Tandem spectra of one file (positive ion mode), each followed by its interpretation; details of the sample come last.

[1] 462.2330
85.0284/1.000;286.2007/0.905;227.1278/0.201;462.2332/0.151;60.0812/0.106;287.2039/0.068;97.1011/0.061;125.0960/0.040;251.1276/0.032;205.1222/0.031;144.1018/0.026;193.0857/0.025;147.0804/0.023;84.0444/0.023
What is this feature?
C21H36NO10+; most likely C21H35NO10 as [M+H]+. No structure assigned. Likely class: Fatty Acyls. RT = 3.0 min.
Peak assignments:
  60.0812 = C3H10N+
  85.0284 = C4H5O2+
  97.1011 = C7H13+
  227.1278 = C12H19O4+
  286.2007 = C15H28NO4+
  462.2332 = C21H36NO10+ (precursor)

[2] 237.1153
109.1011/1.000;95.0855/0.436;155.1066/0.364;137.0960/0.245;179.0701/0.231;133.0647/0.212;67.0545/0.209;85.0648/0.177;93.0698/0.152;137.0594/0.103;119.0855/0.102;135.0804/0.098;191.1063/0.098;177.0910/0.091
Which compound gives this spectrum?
C10H21O4S+; most likely C10H20O4S as [M+H]+. No structure assigned. RT = 3.0 min.
Peak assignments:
  67.0545 = C5H7+
  85.0648 = C5H9O+
  93.0698 = C7H9+
  95.0855 = C7H11+
  109.1011 = C8H13+
  119.0855 = C9H11+
  133.0647 = C9H9O+
  135.0804 = C9H11O+
  137.0594 = C8H9O2+
  137.0960 = C9H13O+
  155.1066 = C9H15O2+
Ranked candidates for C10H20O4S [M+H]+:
  C[S+]([O-])CCCCCCC(O)CC(=O)O (in silico) (7%)
  C[S+]([O-])CCCCCC(O)CCC(=O)O (in silico) (4%)
  something else (89%)

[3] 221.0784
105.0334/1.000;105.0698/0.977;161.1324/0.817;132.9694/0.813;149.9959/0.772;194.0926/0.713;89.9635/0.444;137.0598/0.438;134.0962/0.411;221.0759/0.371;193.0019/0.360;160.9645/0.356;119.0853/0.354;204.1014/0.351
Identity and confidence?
Small ions: 137.0598 C8H9O2+, 119.0853 C9H11+, 105.0698 C8H9+. RT = 3.0 min

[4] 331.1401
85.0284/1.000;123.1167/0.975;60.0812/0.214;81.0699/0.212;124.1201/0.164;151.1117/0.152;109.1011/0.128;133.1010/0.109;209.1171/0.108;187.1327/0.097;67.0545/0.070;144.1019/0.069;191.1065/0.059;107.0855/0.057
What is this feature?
Formula candidates: C16H19N4O4+ (82% of fragment height). If right, neutral C16H18N4O4, [M+H]+. Under C16H19N4O4+: peaks explained: 209.1171 C12H17O3+, 191.1065 C12H15O2+, 151.1117 C10H15O+, 144.1019 C7H14NO2+, 133.1010 C10H13+, 123.1167 C9H15+, 109.1011 C8H13+, 107.0855 C8H11+, 85.0284 C4H5O2+, 81.0699 C6H9+, 67.0545 C5H7+, 60.0812 C3H10N+. RT = 3.0 min

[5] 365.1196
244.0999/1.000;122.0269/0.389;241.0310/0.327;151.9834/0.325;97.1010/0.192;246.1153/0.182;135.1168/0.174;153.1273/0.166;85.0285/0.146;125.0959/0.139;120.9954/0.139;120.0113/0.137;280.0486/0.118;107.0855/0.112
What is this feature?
C14H25N2O5S2+; most likely C14H24N2O5S2 as [M+H]+. No structure assigned. RT = 3.0 min.
Peak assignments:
  85.0285 = C4H5O2+
  97.1010 = C7H13+
  107.0855 = C8H11+
  120.0113 = C3H6NO2S+
  120.9954 = C3H5O3S+
  122.0269 = C3H8NO2S+
  125.0959 = C8H13O+
  135.1168 = C10H15+
  151.9834 = C3H6NO2S2+
  153.1273 = C10H17O+
  241.0310 = C6H13N2O4S2+
  244.0999 = C11H18NO3S+
  246.1153 = C11H20NO3S+

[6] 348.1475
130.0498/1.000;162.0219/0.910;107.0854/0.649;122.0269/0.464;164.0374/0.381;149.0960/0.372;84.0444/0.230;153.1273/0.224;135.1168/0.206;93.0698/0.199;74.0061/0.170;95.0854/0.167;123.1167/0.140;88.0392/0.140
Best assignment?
Formula candidates: C15H26NO6S+ (100% of fragment height). Under C15H26NO6S+: main product ions: 164.0374 C5H10NO3S+, 162.0219 C5H8NO3S+, 153.1273 C10H17O+, 149.0960 C10H13O+, 135.1168 C10H15+, 130.0498 C5H8NO3+, 123.1167 C9H15+, 122.0269 C3H8NO2S+, 107.0854 C8H11+, 95.0854 C7H11+, 93.0698 C7H9+, 88.0392 C3H6NO2+, 84.0444 C4H6NO+, 74.0061 C2H4NS+. RT = 3.0 min

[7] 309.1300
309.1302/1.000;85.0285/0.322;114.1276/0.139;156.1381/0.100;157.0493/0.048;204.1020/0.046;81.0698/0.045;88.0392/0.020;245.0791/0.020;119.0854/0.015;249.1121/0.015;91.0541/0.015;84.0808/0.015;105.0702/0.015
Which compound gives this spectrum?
C14H22NaO6+; most likely C14H22O6 as [M+Na]+. No structure assigned. This ion alone may not settle the call. RT = 3.0 min.
Peak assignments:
  81.0698 = C6H9+
  85.0285 = C4H5O2+
  91.0541 = C7H7+
  105.0702 = C8H9+
  119.0854 = C9H11+
  157.0493 = C7H9O4+
  249.1121 = C14H17O4+
  309.1302 = C14H22NaO6+ (precursor)

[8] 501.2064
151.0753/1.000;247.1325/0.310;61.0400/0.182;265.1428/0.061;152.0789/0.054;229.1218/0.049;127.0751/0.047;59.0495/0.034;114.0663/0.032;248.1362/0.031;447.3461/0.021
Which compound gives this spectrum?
Formula candidates: C22H33N2O11+ (92% of fragment height). RT = 3.0 min

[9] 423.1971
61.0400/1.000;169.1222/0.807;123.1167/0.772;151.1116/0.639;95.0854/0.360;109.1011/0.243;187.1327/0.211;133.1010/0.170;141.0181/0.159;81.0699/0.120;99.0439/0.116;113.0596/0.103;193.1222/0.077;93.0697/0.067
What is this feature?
Formula candidates: C17H31N2O10+ (95% of fragment height). If right, neutral C17H30N2O10, [M+H]+. Under C17H31N2O10+: main product ions: 193.1222 C12H17O2+, 187.1327 C10H19O3+, 169.1222 C10H17O2+, 151.1116 C10H15O+, 141.0181 C6H5O4+, 133.1010 C10H13+, 123.1167 C9H15+, 113.0596 C6H9O2+, 109.1011 C8H13+, 99.0439 C5H7O2+, 95.0854 C7H11+, 93.0697 C7H9+, 81.0699 C6H9+. RT = 3.1 min

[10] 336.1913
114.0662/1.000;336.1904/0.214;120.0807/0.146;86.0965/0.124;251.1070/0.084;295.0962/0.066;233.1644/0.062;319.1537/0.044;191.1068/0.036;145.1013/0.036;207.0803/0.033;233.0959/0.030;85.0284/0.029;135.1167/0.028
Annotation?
Tentatively Leu-Phe-Gly, CC(C)CC(N)C(=O)NC(Cc1ccccc1)C(=O)NCC(=O)O or a related isomer (C17H25N3O4, [M+H]+). Likely class: Polypeptides. RT = 3.1 min.
Peak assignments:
  86.0965 = C5H12N+
  114.0662 = C4H8N3O+
  120.0807 = C8H10N+
  233.1644 = C14H21N2O+
  336.1904 = C17H26N3O4+ (precursor)
Ranked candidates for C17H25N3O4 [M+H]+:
  Leu-Phe-Gly, CC(C)CC(N)C(=O)NC(Cc1ccccc1)C(=O)NCC(=O)O (19%)
  something else (81%)

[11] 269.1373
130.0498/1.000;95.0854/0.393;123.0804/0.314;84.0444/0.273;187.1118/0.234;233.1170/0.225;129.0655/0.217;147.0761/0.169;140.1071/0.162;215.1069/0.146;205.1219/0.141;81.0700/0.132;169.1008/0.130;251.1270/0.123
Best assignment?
Ion formula probably C14H21O5+. A better scan would help confirm this. RT = 3.1 min.
Peak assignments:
  81.0700 = C6H9+
  95.0854 = C7H11+
  123.0804 = C8H11O+
  169.1008 = C13H13+
  187.1118 = C13H15O+
  205.1219 = C13H17O2+
  215.1069 = C14H15O2+
  233.1170 = C14H17O3+
  251.1270 = C14H19O4+

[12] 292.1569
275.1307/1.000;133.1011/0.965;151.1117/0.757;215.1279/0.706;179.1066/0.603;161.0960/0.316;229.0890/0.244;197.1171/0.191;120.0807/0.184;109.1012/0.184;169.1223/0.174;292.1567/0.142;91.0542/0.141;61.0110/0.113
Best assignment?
C13H26NO4S+; most likely C13H22O4S as [M+NH4]+. No structure assigned. RT = 3.1 min.
Peak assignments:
  61.0110 = C2H5S+
  91.0542 = C7H7+
  109.1012 = C8H13+
  133.1011 = C10H13+
  151.1117 = C10H15O+
  161.0960 = C11H13O+
  169.1223 = C10H17O2+
  179.1066 = C11H15O2+
  197.1171 = C11H17O3+
  215.1279 = C11H19O4+
  229.0890 = C11H17O3S+
  275.1307 = C13H23O4S+
  292.1567 = C13H26NO4S+ (precursor)

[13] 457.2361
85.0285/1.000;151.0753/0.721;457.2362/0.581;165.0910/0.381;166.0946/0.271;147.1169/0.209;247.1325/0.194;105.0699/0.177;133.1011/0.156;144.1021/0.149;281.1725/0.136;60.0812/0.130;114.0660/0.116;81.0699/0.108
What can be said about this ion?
Small ions: 147.1169 C11H15+, 144.1021 C7H14NO2+, 133.1011 C10H13+, 114.0660 C4H8N3O+, 105.0699 C8H9+, 85.0285 C4H5O2+, 81.0699 C6H9+, 60.0812 C3H10N+. Often a marker: 85.0285 (the acylcarnitine marker); isomers are possible. Formula candidates: C22H37N2O6S+ (92% of fragment height). RT = 3.1 min

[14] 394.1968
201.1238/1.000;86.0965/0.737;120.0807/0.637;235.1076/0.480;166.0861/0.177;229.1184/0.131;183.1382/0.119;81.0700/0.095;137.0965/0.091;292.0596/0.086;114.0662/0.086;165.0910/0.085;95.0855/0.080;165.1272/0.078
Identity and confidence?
Tentatively Leu-Phe-Asp, CC(C)CC(N)C(=O)NC(Cc1ccccc1)C(=O)NC(CC(=O)O)C(=O)O or a related isomer (C19H27N3O6, [M+H]+). RT = 3.1 min.
Peak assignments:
  81.0700 = C6H9+
  86.0965 = C5H12N+
  95.0855 = C7H11+
  114.0662 = C4H8N3O+
  120.0807 = C8H10N+
  137.0965 = C9H13O+
  165.0910 = C10H13O2+
  165.1272 = C11H17O+
  166.0861 = C9H12NO2+
  183.1382 = C11H19O2+
  201.1238 = C9H17N2O3+
  229.1184 = C10H17N2O4+
  235.1076 = C12H15N2O3+

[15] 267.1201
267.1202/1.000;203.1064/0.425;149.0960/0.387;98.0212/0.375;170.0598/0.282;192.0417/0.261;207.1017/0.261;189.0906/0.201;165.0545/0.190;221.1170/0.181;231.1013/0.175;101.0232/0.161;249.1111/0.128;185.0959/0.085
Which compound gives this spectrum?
The ion is C12H20NaO5+. This ion alone may not settle the call. RT = 3.1 min

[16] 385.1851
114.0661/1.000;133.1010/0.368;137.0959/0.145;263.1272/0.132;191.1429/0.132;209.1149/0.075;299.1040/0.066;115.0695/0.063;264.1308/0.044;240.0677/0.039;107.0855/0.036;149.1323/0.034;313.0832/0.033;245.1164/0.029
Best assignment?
Ion formula probably C19H29O8+. This ion alone may not settle the call. RT = 3.1 min

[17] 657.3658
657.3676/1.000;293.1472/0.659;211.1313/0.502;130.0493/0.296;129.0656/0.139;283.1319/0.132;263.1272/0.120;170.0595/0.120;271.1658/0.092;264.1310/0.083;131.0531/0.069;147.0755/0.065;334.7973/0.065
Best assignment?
Ion formula probably C28H58NaO15+. This ion alone may not settle the call. RT = 3.1 min

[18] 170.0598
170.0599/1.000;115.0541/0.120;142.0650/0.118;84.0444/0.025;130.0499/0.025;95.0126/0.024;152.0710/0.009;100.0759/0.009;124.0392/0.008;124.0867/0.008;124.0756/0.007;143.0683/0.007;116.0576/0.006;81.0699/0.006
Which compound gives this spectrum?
The ion is C11H8NO+. A better scan would help confirm this. RT = 3.1 min.
Peak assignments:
  115.0541 = C9H7+
  142.0650 = C10H8N+
  170.0599 = C11H8NO+ (precursor)
Ranked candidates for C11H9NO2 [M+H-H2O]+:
  Indoleacrylic acid, O=C(O)C=Cc1c[nH]c2ccccc12 (30%)
  3-amino-2-naphthoic acid, Nc1cc2ccccc2cc1C(=O)O (3%)
  something else (67%)

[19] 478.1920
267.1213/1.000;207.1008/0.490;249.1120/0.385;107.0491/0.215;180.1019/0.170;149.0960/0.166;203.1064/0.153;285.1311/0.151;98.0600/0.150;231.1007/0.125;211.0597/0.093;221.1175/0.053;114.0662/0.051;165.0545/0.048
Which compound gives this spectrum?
C20H32NO12+; most likely C20H28O12 as [M+NH4]+. No structure assigned. RT = 3.1 min.
Peak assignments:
  107.0491 = C7H7O+
  149.0960 = C10H13O+
  165.0545 = C9H9O3+
  180.1019 = C10H14NO2+
  203.1064 = C13H15O2+
  207.1008 = C12H15O3+
  211.0597 = C10H11O5+
  221.1175 = C13H17O3+
  231.1007 = C14H15O3+
  249.1120 = C14H17O4+

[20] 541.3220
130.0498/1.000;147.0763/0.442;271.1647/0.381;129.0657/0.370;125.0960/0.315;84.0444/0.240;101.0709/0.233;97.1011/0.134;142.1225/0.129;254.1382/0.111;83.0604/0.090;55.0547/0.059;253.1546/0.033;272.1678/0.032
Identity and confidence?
Ion formula probably C26H45N4O8+. Likely class: Carboxylic acids and derivatives. RT = 3.2 min.
Peak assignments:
  55.0547 = C4H7+
  83.0604 = C4H7N2+
  84.0444 = C4H6NO+
  97.1011 = C7H13+
  101.0709 = C4H9N2O+
  125.0960 = C8H13O+
  129.0657 = C5H9N2O2+
  130.0498 = C5H8NO3+
  142.1225 = C8H16NO+
  147.0763 = C5H11N2O3+
  254.1382 = C13H20NO4+
  271.1647 = C13H23N2O4+

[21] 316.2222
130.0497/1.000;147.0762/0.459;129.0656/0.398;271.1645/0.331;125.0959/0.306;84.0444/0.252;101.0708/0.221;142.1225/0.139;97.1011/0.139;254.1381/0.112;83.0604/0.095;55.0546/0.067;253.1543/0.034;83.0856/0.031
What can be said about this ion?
C15H30N3O4+; most likely C15H26N2O4 as [M+NH4]+. No structure assigned. Likely class: Carboxylic acids and derivatives. RT = 3.2 min.
Peak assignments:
  55.0546 = C4H7+
  83.0604 = C4H7N2+
  84.0444 = C4H6NO+
  97.1011 = C7H13+
  101.0708 = C4H9N2O+
  125.0959 = C8H13O+
  129.0656 = C5H9N2O2+
  130.0497 = C5H8NO3+
  142.1225 = C8H16NO+
  147.0762 = C5H11N2O3+
  271.1645 = C13H23N2O4+

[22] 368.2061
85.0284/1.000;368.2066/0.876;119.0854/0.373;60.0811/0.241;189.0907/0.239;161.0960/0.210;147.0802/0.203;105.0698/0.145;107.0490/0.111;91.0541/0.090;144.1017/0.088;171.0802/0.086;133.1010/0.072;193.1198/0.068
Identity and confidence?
A weak lead: CAR 12:4;O2, C19H29NO6, [M+H]+. RT = 3.2 min.
Peak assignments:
  60.0811 = C3H10N+
  85.0284 = C4H5O2+
  91.0541 = C7H7+
  105.0698 = C8H9+
  107.0490 = C7H7O+
  119.0854 = C9H11+
  133.1010 = C10H13+
  144.1017 = C7H14NO2+
  147.0802 = C10H11O+
  161.0960 = C11H13O+
  171.0802 = C12H11O+
  189.0907 = C12H13O2+
  368.2066 = C19H30NO6+ (precursor)

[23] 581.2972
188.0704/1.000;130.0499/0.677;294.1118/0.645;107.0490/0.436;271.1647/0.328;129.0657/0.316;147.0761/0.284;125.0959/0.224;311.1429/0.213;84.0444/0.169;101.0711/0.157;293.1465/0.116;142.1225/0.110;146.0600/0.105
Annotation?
Small ions: 147.0761 C5H11N2O3+, 142.1225 C8H16NO+, 130.0499 C5H8NO3+, 129.0657 C5H9N2O2+, 125.0959 C8H13O+, 107.0490 C7H7O+, 101.0711 C4H9N2O+, 84.0444 C4H6NO+. Often a marker: 84.0444 (glutamate or glutamine fragment); isomers are possible. RT = 3.2 min

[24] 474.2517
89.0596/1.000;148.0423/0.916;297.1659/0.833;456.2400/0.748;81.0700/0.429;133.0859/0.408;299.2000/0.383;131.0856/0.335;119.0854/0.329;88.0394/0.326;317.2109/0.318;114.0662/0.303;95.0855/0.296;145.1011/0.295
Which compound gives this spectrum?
Ion formula probably C23H40NO7S+. RT = 3.2 min.
Peak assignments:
  81.0700 = C6H9+
  88.0394 = C3H6NO2+
  89.0596 = C4H9O2+
  95.0855 = C7H11+
  119.0854 = C9H11+
  131.0856 = C10H11+
  133.0859 = C6H13O3+
  145.1011 = C11H13+
  148.0423 = C5H10NO2S+
  297.1659 = C20H25S+
  299.2000 = C20H27O2+
  317.2109 = C20H29O3+
  456.2400 = C23H38NO6S+
Ranked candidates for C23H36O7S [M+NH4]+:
  C=CC1(C)CC(OC(=O)COS(C)(=O)=O)C2(C)C(C)CCC3(CCC(=O)C32)C(C)C1O (10%)
  something else (90%)

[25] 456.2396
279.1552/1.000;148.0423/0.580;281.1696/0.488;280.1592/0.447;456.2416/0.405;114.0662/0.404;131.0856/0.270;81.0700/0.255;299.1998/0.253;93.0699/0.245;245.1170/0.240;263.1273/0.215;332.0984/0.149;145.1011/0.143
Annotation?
The ion is C23H38NO6S+. A better scan would help confirm this. RT = 3.2 min.
Peak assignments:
  81.0700 = C6H9+
  93.0699 = C7H9+
  131.0856 = C10H11+
  145.1011 = C11H13+
  148.0423 = C5H10NO2S+
  245.1170 = C15H17O3+
  263.1273 = C15H19O4+
  299.1998 = C20H27O2+
  456.2416 = C23H38NO6S+ (precursor)

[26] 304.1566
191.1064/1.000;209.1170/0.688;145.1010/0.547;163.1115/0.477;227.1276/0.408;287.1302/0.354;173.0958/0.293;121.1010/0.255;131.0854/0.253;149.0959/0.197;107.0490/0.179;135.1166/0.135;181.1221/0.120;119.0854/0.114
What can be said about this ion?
Neutral losses: NH3 to 287.1302. Formula candidates: C14H26NO4S+ (97% of fragment height). Under C14H26NO4S+: assigned ions: 287.1302 C14H23O4S+, 227.1276 C12H19O4+, 209.1170 C12H17O3+, 191.1064 C12H15O2+, 181.1221 C11H17O2+, 173.0958 C12H13O+, 163.1115 C11H15O+, 149.0959 C10H13O+, 145.1010 C11H13+, 135.1166 C10H15+, 131.0854 C10H11+, 121.1010 C9H13+, 119.0854 C9H11+, 107.0490 C7H7O+. RT = 3.2 min

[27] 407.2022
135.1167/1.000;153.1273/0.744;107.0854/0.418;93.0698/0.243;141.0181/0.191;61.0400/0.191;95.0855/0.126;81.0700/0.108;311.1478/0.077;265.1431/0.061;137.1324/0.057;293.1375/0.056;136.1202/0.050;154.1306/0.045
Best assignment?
Formula candidates: C17H31N2O9+ (91% of fragment height). Under C17H31N2O9+: main product ions: 311.1478 C16H23O6+, 293.1375 C16H21O5+, 265.1431 C15H21O4+, 153.1273 C10H17O+, 141.0181 C6H5O4+, 137.1324 C10H17+, 135.1167 C10H15+, 107.0854 C8H11+, 95.0855 C7H11+, 93.0698 C7H9+, 81.0700 C6H9+. RT = 3.2 min

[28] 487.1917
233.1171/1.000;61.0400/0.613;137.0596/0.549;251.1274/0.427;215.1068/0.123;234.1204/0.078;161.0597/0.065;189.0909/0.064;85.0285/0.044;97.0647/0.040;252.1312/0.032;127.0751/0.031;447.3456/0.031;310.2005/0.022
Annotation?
Formula candidates: C21H31N2O11+ (95% of fragment height). Under C21H31N2O11+: main product ions: 251.1274 C14H19O4+, 233.1171 C14H17O3+, 215.1068 C14H15O2+, 189.0909 C12H13O2+, 161.0597 C10H9O2+, 137.0596 C8H9O2+, 97.0647 C6H9O+, 85.0285 C4H5O2+. RT = 3.2 min

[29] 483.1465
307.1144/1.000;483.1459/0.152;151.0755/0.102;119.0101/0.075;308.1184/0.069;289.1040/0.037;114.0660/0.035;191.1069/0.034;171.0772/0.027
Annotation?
C20H28NaO12+; most likely C20H28O12 as [M+Na]+. No structure assigned. RT = 3.2 min.
Peak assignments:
  119.0101 = C5H4NaO2+
  151.0755 = C9H11O2+
  307.1144 = C14H20NaO6+
  483.1459 = C20H28NaO12+ (precursor)

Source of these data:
Source: Homo sapiens
Mass spectrometer: Q Exactive
Study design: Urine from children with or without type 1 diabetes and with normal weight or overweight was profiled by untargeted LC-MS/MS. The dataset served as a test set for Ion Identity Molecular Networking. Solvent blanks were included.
This injection: clinical group: type 1 diabetes, overweight; method: C18 RP-UHPLC, positive mode, Q Exactive; material: urine
Title: IIN - Seed Urine Data
MassIVE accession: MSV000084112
